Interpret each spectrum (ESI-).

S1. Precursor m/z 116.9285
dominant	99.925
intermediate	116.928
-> Likely inorganic or metal-containing ion. A better scan would help confirm this. Retention time: 14.2 min. Energy setting: 45.

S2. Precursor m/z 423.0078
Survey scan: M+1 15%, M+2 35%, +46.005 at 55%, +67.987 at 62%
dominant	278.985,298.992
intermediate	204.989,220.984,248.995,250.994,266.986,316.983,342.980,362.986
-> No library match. Formula: undetermined. Mass differences fit C2H4O2 to 362.986. Retention time: 14.2 min. Energy setting: 35.

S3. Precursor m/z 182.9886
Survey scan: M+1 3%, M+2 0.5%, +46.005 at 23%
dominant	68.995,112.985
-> Composition C3HF6O2-; not identified further. Class: Organooxygen compounds. Retention time: 14.2 min. Energy setting: 20.
Peak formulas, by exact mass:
68.995 CF3-
112.985 C2F3O2- loss of CHF3

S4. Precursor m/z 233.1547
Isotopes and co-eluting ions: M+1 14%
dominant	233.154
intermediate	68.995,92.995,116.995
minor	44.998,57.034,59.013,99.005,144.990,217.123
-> Composition C15H21O2-; not identified further. Retention time: 14.2 min. Energy setting: 45.

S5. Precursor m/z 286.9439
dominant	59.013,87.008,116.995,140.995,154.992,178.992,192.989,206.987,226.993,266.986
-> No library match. Formula: undetermined. Mass differences fit SO3 to 206.987. The spectrum may be mixed. Retention time: 14.2 min. Energy setting: 35.

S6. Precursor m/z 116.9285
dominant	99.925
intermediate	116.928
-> Likely inorganic or metal-containing ion. A better scan would help confirm this. Retention time: 14.3 min. Energy setting: 45.

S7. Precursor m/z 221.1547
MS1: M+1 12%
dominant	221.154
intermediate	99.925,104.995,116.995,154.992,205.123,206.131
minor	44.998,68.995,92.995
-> Likely formula C14H22O2 ([M-H]-, ion C14H21O2-). Retention time: 14.3 min. Energy setting: 45.

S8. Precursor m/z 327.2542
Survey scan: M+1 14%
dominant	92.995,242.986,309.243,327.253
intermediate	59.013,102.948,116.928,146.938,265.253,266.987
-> Composition C19H35O4-; not identified further. Retention time: 14.3 min. Energy setting: 35.

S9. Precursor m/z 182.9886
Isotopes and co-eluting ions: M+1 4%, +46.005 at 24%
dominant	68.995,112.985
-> Composition C3HF6O2-; not identified further. Class: Organooxygen compounds. Retention time: 14.3 min. Energy setting: 20.
Peak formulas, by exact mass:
68.995 CF3-
112.985 C2F3O2- loss of CHF3

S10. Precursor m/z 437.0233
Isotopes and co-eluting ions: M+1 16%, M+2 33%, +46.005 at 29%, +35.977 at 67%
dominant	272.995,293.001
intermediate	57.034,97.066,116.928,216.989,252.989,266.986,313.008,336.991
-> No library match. Formula: undetermined. Retention time: 14.3 min. Energy setting: 35.

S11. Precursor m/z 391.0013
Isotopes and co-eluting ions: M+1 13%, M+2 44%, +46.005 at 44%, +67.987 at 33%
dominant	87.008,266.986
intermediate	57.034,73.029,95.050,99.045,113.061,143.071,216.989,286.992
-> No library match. Formula: undetermined. Retention time: 14.4 min. Energy setting: 35.

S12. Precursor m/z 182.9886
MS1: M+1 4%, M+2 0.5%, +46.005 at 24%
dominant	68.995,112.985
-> Composition C3HF6O2-; not identified further. Retention time: 14.4 min. Energy setting: 20.
Peak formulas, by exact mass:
68.995 CF3-
112.985 C2F3O2- loss of CHF3

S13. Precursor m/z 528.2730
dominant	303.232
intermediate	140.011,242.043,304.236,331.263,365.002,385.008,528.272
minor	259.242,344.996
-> Likely formula C26H44NO8P ([M-H]-, ion C26H43NO8P-). The spectrum may be mixed. Retention time: 14.4 min. Energy setting: 20.
Peak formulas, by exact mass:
140.011 C2H7NO4P-
242.043 C6H13NO7P-
303.232 C20H31O2-
331.263 C22H35O2-
528.272 C26H43NO8P- (precursor)

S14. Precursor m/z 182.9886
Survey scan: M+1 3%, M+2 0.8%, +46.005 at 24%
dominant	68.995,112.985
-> Composition C3HF6O2-; not identified further. Class: Organooxygen compounds. Retention time: 14.4 min. Energy setting: 20.
Peak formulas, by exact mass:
68.995 CF3-
112.985 C2F3O2- loss of CHF3

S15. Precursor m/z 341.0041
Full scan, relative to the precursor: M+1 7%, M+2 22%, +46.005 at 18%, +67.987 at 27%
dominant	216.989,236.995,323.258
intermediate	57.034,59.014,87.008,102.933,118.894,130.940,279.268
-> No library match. Formula: undetermined. Retention time: 14.5 min. Energy setting: 35.

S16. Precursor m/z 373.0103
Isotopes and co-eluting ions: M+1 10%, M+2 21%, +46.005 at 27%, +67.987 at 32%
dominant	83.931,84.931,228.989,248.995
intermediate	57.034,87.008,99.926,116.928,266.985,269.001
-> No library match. Formula: undetermined. Retention time: 14.5 min. Energy setting: 35.

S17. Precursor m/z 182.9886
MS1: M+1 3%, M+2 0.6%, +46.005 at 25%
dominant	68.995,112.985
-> Composition C3HF6O2-; not identified further. Class: Organooxygen compounds. Retention time: 14.5 min. Energy setting: 20.
Peak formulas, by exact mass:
68.995 CF3-
112.985 C2F3O2- loss of CHF3

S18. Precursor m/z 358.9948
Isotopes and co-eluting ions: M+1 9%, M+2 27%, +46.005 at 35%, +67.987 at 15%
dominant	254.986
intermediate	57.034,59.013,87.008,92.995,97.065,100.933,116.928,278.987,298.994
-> Likely inorganic or metal-containing ion. A better scan would help confirm this. Retention time: 14.5 min. Energy setting: 35.

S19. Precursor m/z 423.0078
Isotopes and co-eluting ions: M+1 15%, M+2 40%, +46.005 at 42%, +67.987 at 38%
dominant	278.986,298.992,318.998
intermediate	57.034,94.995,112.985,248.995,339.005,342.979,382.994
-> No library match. Formula: undetermined. Retention time: 14.5 min. Energy setting: 20.

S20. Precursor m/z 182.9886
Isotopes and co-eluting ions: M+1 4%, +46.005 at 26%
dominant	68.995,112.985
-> Composition C3HF6O2-; not identified further. Class: Organooxygen compounds. Retention time: 14.6 min. Energy setting: 20.
Peak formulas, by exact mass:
68.995 CF3-
112.985 C2F3O2- loss of CHF3

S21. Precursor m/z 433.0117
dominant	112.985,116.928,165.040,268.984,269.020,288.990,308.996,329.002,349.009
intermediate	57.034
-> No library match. Formula: undetermined. The spectrum may be mixed. Retention time: 14.6 min. Energy setting: 20.

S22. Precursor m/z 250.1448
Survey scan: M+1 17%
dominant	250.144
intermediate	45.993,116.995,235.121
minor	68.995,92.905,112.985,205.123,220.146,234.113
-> Composition C14H20NO3-; not identified further. Retention time: 14.6 min. Energy setting: 45.

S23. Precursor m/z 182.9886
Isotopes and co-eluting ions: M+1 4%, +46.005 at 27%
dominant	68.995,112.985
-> Composition C3HF6O2-; not identified further. Retention time: 14.7 min. Energy setting: 20.
Peak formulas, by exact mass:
68.995 CF3-
112.985 C2F3O2- loss of CHF3

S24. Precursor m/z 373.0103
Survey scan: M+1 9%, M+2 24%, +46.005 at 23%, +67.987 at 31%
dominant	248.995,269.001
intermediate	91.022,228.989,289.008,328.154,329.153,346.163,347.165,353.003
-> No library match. Formula: undetermined. Mass differences fit HF to 353.003. Retention time: 14.7 min. Energy setting: 20.

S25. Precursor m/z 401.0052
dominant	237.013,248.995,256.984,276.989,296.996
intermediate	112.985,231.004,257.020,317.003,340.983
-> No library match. Formula: undetermined. The spectrum may be mixed. Retention time: 14.7 min. Energy setting: 20.

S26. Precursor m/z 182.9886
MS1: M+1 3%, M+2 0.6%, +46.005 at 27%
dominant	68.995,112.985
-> Composition C3HF6O2-; not identified further. Class: Organooxygen compounds. Retention time: 14.7 min. Energy setting: 20.
Peak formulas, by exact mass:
68.995 CF3-
112.985 C2F3O2- loss of CHF3

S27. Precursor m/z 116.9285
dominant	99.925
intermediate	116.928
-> Likely inorganic or metal-containing ion. A better scan would help confirm this. Retention time: 14.8 min. Energy setting: 45.

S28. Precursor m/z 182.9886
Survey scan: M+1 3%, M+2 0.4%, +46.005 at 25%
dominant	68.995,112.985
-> Composition C3HF6O2-; not identified further. Class: Organooxygen compounds. Retention time: 14.8 min. Energy setting: 20.
Peak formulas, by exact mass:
68.995 CF3-
112.985 C2F3O2- loss of CHF3

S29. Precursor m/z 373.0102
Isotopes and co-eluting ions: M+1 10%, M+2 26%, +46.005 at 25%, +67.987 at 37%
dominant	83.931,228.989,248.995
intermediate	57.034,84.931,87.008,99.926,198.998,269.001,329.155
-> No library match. Formula: undetermined. Retention time: 14.9 min. Energy setting: 35.

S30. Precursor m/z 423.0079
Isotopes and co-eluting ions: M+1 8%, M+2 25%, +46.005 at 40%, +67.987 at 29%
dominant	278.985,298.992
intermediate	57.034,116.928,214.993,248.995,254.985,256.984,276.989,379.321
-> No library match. Formula: undetermined. Retention time: 14.9 min. Energy setting: 35.

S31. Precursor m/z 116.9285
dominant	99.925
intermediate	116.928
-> Likely inorganic or metal-containing ion. A better scan would help confirm this. Retention time: 14.9 min. Energy setting: 45.

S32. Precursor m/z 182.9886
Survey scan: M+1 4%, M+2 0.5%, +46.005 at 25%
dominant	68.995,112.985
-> Composition C3HF6O2-; not identified further. Class: Organooxygen compounds. Retention time: 14.9 min. Energy setting: 20.
Peak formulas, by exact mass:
68.995 CF3-
112.985 C2F3O2- loss of CHF3

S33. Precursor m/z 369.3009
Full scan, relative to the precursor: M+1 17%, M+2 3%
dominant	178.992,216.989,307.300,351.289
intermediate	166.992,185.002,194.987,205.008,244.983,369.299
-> Likely formula C22H42O4 ([M-H]-, ion C22H41O4-). Much of the strong signal is not assigned to this ion. Retention time: 14.9 min. Energy setting: 45.

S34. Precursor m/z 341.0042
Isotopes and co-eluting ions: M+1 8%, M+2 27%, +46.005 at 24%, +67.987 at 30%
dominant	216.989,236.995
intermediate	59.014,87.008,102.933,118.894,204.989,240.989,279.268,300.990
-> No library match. Formula: undetermined. Retention time: 15.0 min. Energy setting: 35.

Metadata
Sample origin: Homo sapiens
Instrument: Thermo Orbitrap Fusion Lumos Tribrid
Preparation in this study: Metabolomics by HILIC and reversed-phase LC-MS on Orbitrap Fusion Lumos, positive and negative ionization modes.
Sample metadata: health: leukemia, short-term responder to CD19 CAR T therapy; treatment: untreated control; method: reversed-phase negative mode; material: CAR-T cells; outcome: Short term responders
Title: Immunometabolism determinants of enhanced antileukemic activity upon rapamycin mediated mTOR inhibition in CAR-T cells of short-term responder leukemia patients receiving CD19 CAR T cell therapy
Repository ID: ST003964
